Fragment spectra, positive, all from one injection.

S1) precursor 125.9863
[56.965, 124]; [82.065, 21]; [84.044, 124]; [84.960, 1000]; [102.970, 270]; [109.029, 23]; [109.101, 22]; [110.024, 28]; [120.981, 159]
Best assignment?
Probably not a sample metabolite as such: calcium adduct ion, CaC3H4NO2+. RT = 2.2 min

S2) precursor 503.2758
[70.065, 86] [C4H8N+]; [72.081, 73] [C4H10N+]; [84.044, 129] [C4H6NO+]; [84.081, 65] [C5H10N+]; [86.096, 1000] [C5H12N+]; [87.100, 58]; [101.071, 21]; [102.055, 156] [C4H8NO2+]; [110.071, 34]; [116.071, 22]; [120.081, 31]; [129.066, 25]; [129.102, 48] [C6H13N2O+]; [132.102, 263] [C6H14NO2+]; [136.076, 30]; [143.118, 33]; [159.092, 27]; [195.076, 23]; [197.129, 247] [C10H17N2O2+]; [198.132, 31]; [215.139, 407] [C10H19N2O3+]; [216.142, 50]; [225.123, 31]; [231.096, 21]; [241.081, 36]; [243.134, 871] [C11H19N2O4+]; [244.137, 121]; [259.091, 34]; [261.143, 109] [C11H21N2O5+]; [372.177, 77] [C16H26N3O7+ loss of C6H13NO2]; [373.179, 23]
Which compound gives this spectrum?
Best ion formula, uncertain: C22H39N4O9+. RT = 2.2 min.
Candidates for C22H38N4O9 [M+H]+, with the chance of each: CC(C)CC(N)C(=O)NC(CCC(=O)O)C(=O)NC(CCC(=O)O)C(=O)NC(CC(C)C)C(=O)O, p=7% | CCC(C)C(NC(=O)C(CCC(=O)O)NC(=O)C(CCC(=O)O)NC(=O)C(N)CC(C)C)C(=O)O (in silico), p=3% | none of these, p=90%

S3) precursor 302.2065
[69.070, 22]; [70.065, 39]; [75.055, 82] [C2H7N2O+]; [86.096, 866] [C5H12N+]; [87.100, 56]; [116.071, 25]; [120.081, 30]; [132.102, 175] [C6H14NO2+ loss of C8H14N2O2]; [143.118, 1000] [C7H15N2O+ loss of C7H13NO3]; [144.122, 88]; [159.091, 73] [C10H11N2+ loss of C4H17NO4]; [171.113, 232] [C8H15N2O2+ loss of C6H13NO2]; [172.116, 26]; [189.123, 42] [C8H17N2O3+ loss of C6H11NO]; [285.122, 36]
Annotation?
Tentatively Gly-Leu-Ile, CCC(C)C(NC(=O)C(CC(C)C)NC(=O)CN)C(=O)O or a related isomer (C14H27N3O4, [M+H]+). RT = 2.2 min.
Candidates for C14H27N3O4 [M+H]+, with the chance of each: Gly-Ile-Ile, CCC(C)C(NC(=O)C(NC(=O)CN)C(C)CC)C(=O)O, p=17% | Gly-Leu-Ile, CCC(C)C(NC(=O)C(CC(C)C)NC(=O)CN)C(=O)O, p=5% | Gly-Ile-Leu, CCC(C)C(NC(=O)CN)C(=O)NC(CC(C)C)C(=O)O, p=4% | none of these, p=74%

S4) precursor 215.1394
[55.055, 30]; [56.050, 144] [C3H6N+ loss of C7H13NO3]; [61.040, 33]; [67.055, 86] [C5H7+ loss of C5H12N2O3]; [69.070, 77] [C5H9+ loss of C5H10N2O3]; [70.065, 176] [C4H8N+ loss of C6H11NO3]; [72.081, 253] [C4H10N+ loss of C6H9NO3]; [81.071, 31]; [84.082, 56] [C5H10N+ loss of C5H9NO3]; [86.096, 60] [C5H12N+ loss of C5H7NO3]; [93.070, 61] [C7H9+ loss of C3H10N2O3]; [95.086, 73] [C7H11+ loss of C3H8N2O3]; [107.087, 29]; [109.101, 205] [C8H13+ loss of C2H6N2O3]; [111.118, 26]; [116.072, 41]; [119.086, 60] [C9H11+ loss of CH8N2O3]; [121.102, 25]; [124.077, 26]; [125.097, 21]; [136.114, 27]; [137.096, 187] [C9H13O+ loss of CH6N2O2]; [138.101, 26]; [153.093, 34]; [154.123, 1000] [C9H16NO+ loss of CH3NO2]; [155.107, 65] [C9H15O2+ loss of CH4N2O]; [155.127, 123]; [168.102, 54] [C9H14NO2+ loss of CH5NO]; [169.107, 35]; [172.133, 362] [C9H18NO2+ loss of HNCO]; [173.137, 45]; [180.138, 185]; [197.132, 29]; [198.149, 225]; [215.140, 139] [C10H19N2O3+ precursor]
What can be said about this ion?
[M+H]+ of C10H18N2O3, probably Dethiobiotin, CC1NC(=O)NC1CCCCCC(=O)O. RT = 2.2 min.
Candidates for C10H18N2O3 [M+H]+, with the chance of each: Dethiobiotin, CC1NC(=O)NC1CCCCCC(=O)O, p=75% | none of these, p=25%

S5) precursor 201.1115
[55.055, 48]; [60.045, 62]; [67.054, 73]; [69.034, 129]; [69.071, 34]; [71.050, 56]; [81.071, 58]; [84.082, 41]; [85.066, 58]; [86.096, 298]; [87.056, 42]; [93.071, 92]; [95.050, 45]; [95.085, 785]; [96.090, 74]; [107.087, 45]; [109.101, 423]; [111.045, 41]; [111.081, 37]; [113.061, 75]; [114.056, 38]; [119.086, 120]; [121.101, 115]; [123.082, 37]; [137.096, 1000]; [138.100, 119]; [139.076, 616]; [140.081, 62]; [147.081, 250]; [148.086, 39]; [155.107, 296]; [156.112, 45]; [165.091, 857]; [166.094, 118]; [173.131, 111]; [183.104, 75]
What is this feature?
Losses from the precursor: 2 H2O to 165.091, CH2O2 to 155.107, 3 H2O to 147.081, CH2O2 + H2O to 137.096. Low-mass fragments fit 121.101 C9H13+, 109.101 C8H13+, 95.085 C7H11+, 93.071 C7H9+, 85.066 C5H9O+, 81.071 C6H9+, 71.050 C4H7O+, 67.054 C5H7+. Formula: undetermined. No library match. RT = 2.3 min

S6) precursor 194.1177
[58.066, 166] [C3H8N+ loss of C8H8O2]; [68.050, 38] [C4H6N+ loss of C7H10O2]; [79.055, 68] [C6H7+ loss of C5H9NO2]; [86.097, 38] [C5H12N+ loss of C6H4O2]; [91.054, 94] [C7H7+ loss of C4H9NO2]; [93.070, 192] [C7H9+ loss of C4H7NO2]; [95.049, 92] [C6H7O+ loss of C5H9NO]; [95.086, 40] [C7H11+ loss of C4H5NO2]; [99.045, 49] [C5H7O2+ loss of C6H9N]; [105.070, 124] [C8H9+ loss of C3H7NO2]; [107.049, 65] [C7H7O+ loss of C4H9NO]; [107.085, 176] [C8H11+ loss of C3H5NO2]; [110.071, 133]; [111.044, 138] [C6H7O2+ loss of C5H9N]; [112.040, 61] [C5H6NO2+ loss of C6H10]; [117.058, 62]; [117.070, 131] [C9H9+ loss of C2H7NO2]; [120.081, 160] [C8H10N+ loss of C3H6O2]; [121.066, 42]; [121.101, 216] [C9H13+ loss of C2H3NO2]; [131.086, 338] [C10H11+ loss of CH5NO2]; [132.081, 179] [C9H10N+ loss of C2H6O2]; [133.103, 45]; [135.044, 542] [C8H7O2+ loss of C3H9N]; [135.081, 187] [C9H11O+ loss of C2H5NO]; [136.049, 46]; [137.060, 70] [C8H9O2+ loss of C3H7N]; [148.077, 60]; [149.096, 618] [C10H13O+ loss of CH3NO]; [150.117, 76]; [156.079, 90]; [159.080, 203] [C11H11O+ loss of H2O + NH3]; [176.073, 53]; [176.109, 41]; [177.091, 436] [C11H13O2+ loss of NH3]; [194.118, 1000] [C11H16NO2+ precursor]
What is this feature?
Likely formula C11H15NO2 ([M+H]+, ion C11H16NO2+). RT = 2.3 min

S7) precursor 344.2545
[69.070, 21]; [70.065, 102] [C4H8N+]; [72.081, 47] [C4H10N+]; [74.060, 36]; [84.044, 29]; [84.081, 23]; [86.096, 1000] [C5H12N+]; [87.100, 54]; [101.071, 43] [C4H9N2O+]; [116.071, 21]; [120.081, 28]; [132.102, 24]; [142.123, 21]; [187.144, 293] [C9H19N2O2+ loss of C8H15NO2]; [199.181, 363] [C11H23N2O+ loss of C6H11NO3]; [200.184, 52]; [215.139, 91] [C10H19N2O3+ loss of C7H15NO]; [227.175, 123] [C12H23N2O2+ loss of C5H11NO2]; [231.170, 41] [C11H23N2O3+ loss of C6H11NO]
Identity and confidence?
Tentatively Leu-Ile-Val, CCC(C)C(NC(=O)C(N)CC(C)C)C(=O)NC(C(=O)O)C(C)C or a related isomer (C17H33N3O4, [M+H]+). RT = 2.3 min.
Candidates for C17H33N3O4 [M+H]+, with the chance of each: Leu-Leu-Val, CC(C)CC(N)C(=O)NC(CC(C)C)C(=O)NC(C(=O)O)C(C)C, p=5% | Ile-Leu-Val, CCC(C)C(N)C(=O)NC(CC(C)C)C(=O)NC(C(=O)O)C(C)C, p=3% | Leu-Ile-Val, CCC(C)C(NC(=O)C(N)CC(C)C)C(=O)NC(C(=O)O)C(C)C, p=3% | none of these, p=89%

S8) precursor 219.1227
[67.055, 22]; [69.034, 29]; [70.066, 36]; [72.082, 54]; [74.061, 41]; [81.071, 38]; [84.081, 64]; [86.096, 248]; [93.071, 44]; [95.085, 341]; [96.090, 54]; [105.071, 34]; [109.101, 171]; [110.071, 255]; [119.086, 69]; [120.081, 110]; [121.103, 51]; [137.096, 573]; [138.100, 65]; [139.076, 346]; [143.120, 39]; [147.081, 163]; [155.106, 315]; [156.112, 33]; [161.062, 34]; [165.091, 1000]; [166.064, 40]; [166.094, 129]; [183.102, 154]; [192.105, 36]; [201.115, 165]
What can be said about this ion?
Losses from the precursor: 2 H2O to 183.102, 3 H2O to 165.091, CH2O2 + H2O to 155.106. Low-mass fragments fit 120.081 C8H10N+, 109.101 C8H13+, 95.085 C7H11+, 86.096 C5H12N+, 84.081 C5H10N+, 72.082 C4H10N+. Often a marker: 86.096 (leucine or isoleucine immonium); isomers are possible. Formula: undetermined. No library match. RT = 2.3 min

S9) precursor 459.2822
[70.065, 126] [C4H8N+]; [72.081, 388] [C4H10N+]; [74.060, 27]; [84.044, 42] [C4H6NO+]; [84.081, 30]; [86.096, 1000] [C5H12N+]; [87.100, 51]; [89.060, 78] [C4H9O2+]; [102.055, 65] [C4H8NO2+]; [103.039, 39]; [110.071, 23]; [116.071, 26]; [118.086, 71] [C5H12NO2+]; [120.081, 44] [C8H10N+]; [129.102, 25]; [132.102, 28]; [133.086, 48] [C6H13O3+]; [136.076, 77] [C8H10NO+]; [171.149, 29]; [183.113, 113] [C9H15N2O2+]; [185.165, 45] [C10H21N2O+]; [197.129, 32]; [201.124, 279] [C9H17N2O3+]; [202.127, 31]; [211.108, 48] [C10H15N2O3+]; [215.139, 87] [C10H19N2O3+]; [216.098, 21]; [217.082, 22]; [217.155, 42] [C10H21N2O3+]; [229.118, 229] [C10H17N2O4+]; [230.121, 31]; [231.170, 226] [C11H23N2O3+]; [232.173, 31]; [243.134, 110] [C11H19N2O4+]; [324.191, 22]; [342.201, 26]
Annotation?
Best ion formula, uncertain: C21H39N4O7+. RT = 2.3 min

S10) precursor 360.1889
[70.065, 1000] [C4H8N+]; [71.069, 39]; [72.081, 130] [C4H10N+]; [85.040, 35]; [86.096, 654] [C5H12N+]; [87.100, 44]; [104.053, 50]; [116.071, 209] [C5H10NO2+]; [120.081, 322] [C8H10N+]; [129.102, 67] [C6H13N2O+]; [132.081, 91] [C9H10N+]; [132.102, 55] [C6H14NO2+]; [155.118, 48] [C8H15N2O+]; [159.091, 39]; [169.133, 54] [C9H17N2O+ loss of C10H9NO3]; [172.115, 34]; [183.113, 76] [C9H15N2O2+ loss of C10H11NO2]; [187.087, 58] [C11H11N2O+ loss of C8H15NO3]; [188.071, 147] [C11H10NO2+ loss of C8H16N2O2]; [200.140, 111] [C9H18N3O2+ loss of C10H8O2]; [201.123, 112] [C9H17N2O3+ loss of C10H9NO]; [205.097, 75] [C11H13N2O2+ loss of C8H13NO2]; [213.123, 218] [C10H17N2O3+ loss of C9H9NO]; [214.127, 26]; [215.139, 174] [C10H19N2O3+ loss of C9H7NO]; [216.113, 82] [C12H14N3O+ loss of C7H12O3]; [217.134, 466] [C13H17N2O+ loss of C6H9NO3]; [218.137, 63]; [228.134, 35]; [229.118, 78] [C10H17N2O4+ loss of C9H9N]; [244.108, 68] [C13H14N3O2+ loss of C6H12O2]; [245.128, 247] [C14H17N2O2+ loss of C5H9NO2]; [246.130, 36]; [247.128, 47]; [262.118, 23]; [263.139, 63] [C14H19N2O3+ loss of C5H7NO]
Identity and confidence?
Tentatively Phe-Pro-Pro, NC(Cc1ccccc1)C(=O)N1CCCC1C(=O)N1CCCC1C(=O)O or a related isomer (C19H25N3O4, [M+H]+). A better scan would help confirm this. RT = 2.3 min.
Candidates for C19H25N3O4 [M+H]+, with the chance of each: Phe-Pro-Pro, NC(Cc1ccccc1)C(=O)N1CCCC1C(=O)N1CCCC1C(=O)O, p=58% | none of these, p=42%

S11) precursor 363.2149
[56.050, 49] [C3H6N+]; [70.065, 1000] [C4H8N+]; [71.069, 71]; [72.081, 435] [C4H10N+]; [84.045, 44] [C4H6NO+]; [84.081, 80] [C5H10N+]; [86.096, 373] [C5H12N+]; [87.100, 38]; [104.053, 151]; [110.071, 48]; [116.071, 174] [C5H10NO2+]; [120.081, 628] [C8H10N+]; [121.084, 58]; [126.022, 58]; [129.102, 43] [C6H13N2O+]; [136.076, 54] [C8H10NO+]; [155.118, 73] [C8H15N2O+]; [169.134, 134] [C9H17N2O+ loss of C7H14O6]; [172.116, 86]; [197.132, 56] [C15H17+ loss of CH14N2O7]; [203.122, 53]; [215.139, 503] [C10H19N2O3+ loss of C6H12O4]; [216.142, 114]; [217.136, 300]; [218.138, 78]; [219.150, 184] [C13H19N2O+ loss of C3H12O6]; [221.129, 70]; [229.158, 41]; [231.170, 51] [C11H23N2O3+ loss of C5H8O4]; [245.130, 119] [C14H17N2O2+ loss of C2H14O5]; [246.134, 46]; [247.145, 65] [C14H19N2O2+ loss of C2H12O5]; [263.139, 93] [C14H19N2O3+ loss of C2H12O4]; [265.155, 54] [C14H21N2O3+ loss of C2H10O4]; [309.181, 45] [C16H25N2O4+ loss of 3 H2O]; [363.215, 64] [C16H31N2O7+ precursor]
Which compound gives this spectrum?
Likely formula C16H30N2O7 ([M+H]+, ion C16H31N2O7+). A better scan would help confirm this. RT = 2.3 min

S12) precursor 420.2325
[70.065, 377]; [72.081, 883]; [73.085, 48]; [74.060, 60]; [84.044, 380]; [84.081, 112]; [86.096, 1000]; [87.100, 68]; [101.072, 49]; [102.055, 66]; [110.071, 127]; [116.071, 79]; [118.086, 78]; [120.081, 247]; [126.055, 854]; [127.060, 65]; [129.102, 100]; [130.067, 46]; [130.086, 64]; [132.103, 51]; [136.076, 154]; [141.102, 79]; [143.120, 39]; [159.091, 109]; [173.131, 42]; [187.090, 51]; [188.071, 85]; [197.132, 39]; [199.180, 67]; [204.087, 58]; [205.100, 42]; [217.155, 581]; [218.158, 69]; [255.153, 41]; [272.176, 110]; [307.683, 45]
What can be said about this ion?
Losses from the precursor: C8H13NO5 to 217.155. Low-mass fragments fit 159.091 C10H11N2+, 120.081 C8H10N+, 118.086 C5H12NO2+, 116.071 C5H10NO2+, 102.055 C4H8NO2+, 86.096 C5H12N+, 84.081 C5H10N+, 84.044 C4H6NO+, 74.060 C3H8NO+, 72.081 C4H10N+, 70.065 C4H8N+. Often a marker: 120.081 (phenylalanine immonium), 86.096 (leucine or isoleucine immonium), 84.044 (glutamate or glutamine fragment); isomers are possible. Formula: undetermined. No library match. RT = 2.3 min

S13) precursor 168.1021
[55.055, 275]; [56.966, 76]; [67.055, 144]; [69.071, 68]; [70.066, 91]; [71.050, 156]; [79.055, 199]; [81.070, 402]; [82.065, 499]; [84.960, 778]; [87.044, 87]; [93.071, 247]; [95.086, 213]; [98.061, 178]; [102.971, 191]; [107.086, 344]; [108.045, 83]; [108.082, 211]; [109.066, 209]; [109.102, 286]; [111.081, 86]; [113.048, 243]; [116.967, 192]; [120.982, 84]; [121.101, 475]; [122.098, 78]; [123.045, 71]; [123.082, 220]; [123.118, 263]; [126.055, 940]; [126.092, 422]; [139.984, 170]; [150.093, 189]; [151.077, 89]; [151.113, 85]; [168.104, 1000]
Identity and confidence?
Losses from the precursor: C2H2O to 126.092, C3H6 to 126.055, CH3NO to 123.082, C2H5NO2 to 93.071. Low-mass fragments fit 123.045 C7H7O2+, 122.098 C8H12N+, 121.101 C9H13+, 111.081 C7H11O+, 109.102 C8H13+, 109.066 C7H9O+, 108.082 C7H10N+, 108.045 C6H6NO+, 107.086 C8H11+, 98.061 C5H8NO+, 95.086 C7H11+, 93.071 C7H9+, 87.044 C4H7O2+, 82.065 C5H8N+, 81.070 C6H9+, 79.055 C6H7+, 71.050 C4H7O+, 70.066 C4H8N+, 69.071 C5H9+, 67.055 C5H7+, 55.055 C4H7+. Formula: undetermined. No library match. RT = 2.3 min

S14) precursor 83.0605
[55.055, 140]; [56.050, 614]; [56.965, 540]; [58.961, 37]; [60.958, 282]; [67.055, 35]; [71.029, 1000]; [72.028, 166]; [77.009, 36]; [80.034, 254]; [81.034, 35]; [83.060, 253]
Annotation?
Ion formula C4H7N2+; adduct and structure open. A better scan would help confirm this. Much of the strong signal is not assigned to this ion. RT = 2.3 min

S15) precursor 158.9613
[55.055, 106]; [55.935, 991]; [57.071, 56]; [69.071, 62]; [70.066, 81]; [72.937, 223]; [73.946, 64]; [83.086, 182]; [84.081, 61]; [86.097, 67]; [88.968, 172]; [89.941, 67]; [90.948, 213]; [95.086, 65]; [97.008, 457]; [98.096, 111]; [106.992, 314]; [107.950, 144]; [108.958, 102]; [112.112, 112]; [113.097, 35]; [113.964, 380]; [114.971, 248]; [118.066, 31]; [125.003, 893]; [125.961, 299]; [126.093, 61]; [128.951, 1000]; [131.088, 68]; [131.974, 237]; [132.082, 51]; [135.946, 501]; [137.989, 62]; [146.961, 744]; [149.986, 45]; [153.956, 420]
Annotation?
Reads as inorganic or metal-containing ion. RT = 2.3 min

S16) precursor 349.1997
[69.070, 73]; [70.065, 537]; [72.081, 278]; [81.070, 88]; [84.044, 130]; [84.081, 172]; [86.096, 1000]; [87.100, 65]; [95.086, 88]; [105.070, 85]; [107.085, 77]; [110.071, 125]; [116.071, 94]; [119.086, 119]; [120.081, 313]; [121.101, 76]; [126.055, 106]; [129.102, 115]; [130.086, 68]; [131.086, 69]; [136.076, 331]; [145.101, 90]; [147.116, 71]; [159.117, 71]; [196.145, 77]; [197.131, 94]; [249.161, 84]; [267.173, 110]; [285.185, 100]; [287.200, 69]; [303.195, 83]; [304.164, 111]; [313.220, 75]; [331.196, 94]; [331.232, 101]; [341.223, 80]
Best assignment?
Losses from the precursor: CH2O2 + H2O to 285.185. Low-mass fragments fit 159.117 C12H15+, 145.101 C11H13+, 131.086 C10H11+, 121.101 C9H13+, 120.081 C8H10N+, 119.086 C9H11+, 116.071 C5H10NO2+, 107.085 C8H11+, 105.070 C8H9+, 95.086 C7H11+, 86.096 C5H12N+, 84.081 C5H10N+, 84.044 C4H6NO+, 81.070 C6H9+, 72.081 C4H10N+, 70.065 C4H8N+, 69.070 C5H9+. Often a marker: 120.081 (phenylalanine immonium), 86.096 (leucine or isoleucine immonium), 84.081 (lysine or pipecolate immonium); isomers are possible. Formula: undetermined. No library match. RT = 2.3 min

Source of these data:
Species: Mus musculus
Acquired on: Q-Exactive
Preparation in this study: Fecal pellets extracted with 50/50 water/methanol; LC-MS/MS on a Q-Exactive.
Treatment: room air control
Time: collection 3
Dose: 8 weeks
Latitude and longitude as deposited: 32.84 N, 117.26 W
Setting: On counter
Extract: 50/50 water/methanol
Cage: 3
Material: feces
Genotype: LDLR knockout
Medium: high-fat diet
Data set: Mouse Fecal Metabolites
Accession: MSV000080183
